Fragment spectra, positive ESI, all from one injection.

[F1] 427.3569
[97.1010,10] <C7H13+>
[123.1160,6] <C9H15+>
[145.0973,6]
[163.1461,6]
[165.0906,100] <C10H13O2+>
[166.0930,13]
[177.0908,8] <C11H13O2+>
[187.1449,5]
[205.1211,6] <C13H17O2+>
[409.3457,7] <C29H45O+ (H2O lost)>
[411.3630,7]
[425.2965,13]
[425.3802,6]
[427.3570,62] <C29H47O2+ precursor>
Assignment: Likely formula C29H46O2 ([M+H]+, ion C29H47O2+). Class: Prenol lipids. RT 443 s.
Candidates for C29H46O2 [M+H]+, with the chance of each: 0.30 CC(C)=CCCC(C)=CCCC(C)CCCC1(C)CCc2c(C)c(O)c(C)c(C)c2O1; 0.12 C=CC(C(C)CCC=C(C)CCCC(C)C)C1(C)CCc2c(C)c(O)c(C)c(C)c2O1; 0.08 Cc1c(C)c2c(c(C)c1O)CCC(C)(CCCC(C)CC=CC(C)C=CCC(C)C)O2; 0.50 other

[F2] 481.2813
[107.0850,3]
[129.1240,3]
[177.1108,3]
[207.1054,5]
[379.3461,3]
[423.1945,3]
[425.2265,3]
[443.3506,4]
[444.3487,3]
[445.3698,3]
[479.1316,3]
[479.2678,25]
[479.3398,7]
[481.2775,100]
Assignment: Low-mass fragments fit 107.0850 C8H11+. RT 442 s.

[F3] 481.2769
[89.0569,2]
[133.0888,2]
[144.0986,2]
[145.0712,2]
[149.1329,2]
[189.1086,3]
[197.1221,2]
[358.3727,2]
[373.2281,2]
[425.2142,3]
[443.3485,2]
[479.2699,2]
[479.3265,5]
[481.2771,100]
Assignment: Ion formula probably C24H42NaO8+. This ion alone may not settle the call. RT 441 s.

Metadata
Species: Homo sapiens
MS platform: maXis
Material: feces
Dataset: Danone fermentation study
